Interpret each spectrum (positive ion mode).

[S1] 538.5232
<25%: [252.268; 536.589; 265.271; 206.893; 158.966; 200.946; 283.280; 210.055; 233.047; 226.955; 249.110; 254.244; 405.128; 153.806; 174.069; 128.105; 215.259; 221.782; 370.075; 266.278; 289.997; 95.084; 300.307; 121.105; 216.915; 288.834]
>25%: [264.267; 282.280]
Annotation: Best ion formula, uncertain: C34H68NO3+. Eluted at 12.5 min.

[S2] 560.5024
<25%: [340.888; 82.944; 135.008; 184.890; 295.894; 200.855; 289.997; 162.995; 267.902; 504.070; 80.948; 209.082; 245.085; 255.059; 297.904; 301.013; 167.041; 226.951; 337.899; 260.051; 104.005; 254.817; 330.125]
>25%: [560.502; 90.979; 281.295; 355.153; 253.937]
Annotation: Best ion formula, uncertain: C34H67NNaO3+. This ion alone may not settle the call. Eluted at 12.5 min.

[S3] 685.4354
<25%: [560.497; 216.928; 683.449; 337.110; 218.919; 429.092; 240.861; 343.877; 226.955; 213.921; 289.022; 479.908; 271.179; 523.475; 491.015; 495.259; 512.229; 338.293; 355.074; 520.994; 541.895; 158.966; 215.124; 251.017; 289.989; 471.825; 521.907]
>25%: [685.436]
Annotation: The ion is C42H63NaO4P+. This ion alone may not settle the call. Eluted at 12.5 min.

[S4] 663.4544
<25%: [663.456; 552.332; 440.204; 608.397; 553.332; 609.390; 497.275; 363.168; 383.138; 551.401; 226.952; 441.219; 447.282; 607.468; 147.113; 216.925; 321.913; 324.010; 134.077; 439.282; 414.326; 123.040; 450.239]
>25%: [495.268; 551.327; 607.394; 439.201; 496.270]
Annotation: The ion is C42H64O4P+. Eluted at 12.6 min.

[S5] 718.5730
<25%: [264.273; 339.290 [C21H39O3+]; 445.924; 133.132; 581.794; 331.976; 44.970; 185.077; 186.078; 415.216; 200.947; 575.472; 560.986; 387.827; 477.868; 614.170; 295.728; 666.478; 280.309; 499.758; 247.943; 340.285 [C20H38NO3+]; 504.859; 276.266; 548.779; 158.966; 404.915]
>25%: [184.073]
Annotation: Probably PC O-32:1, C40H80NO7P, as [M+H]+. Eluted at 13.3 min.

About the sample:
Sample origin: Homo sapiens
Instrument: maXis
Sample: material: sputum; clinical group: cystic fibrosis; method: maXis
Title: Drug Metabolism Demo Data
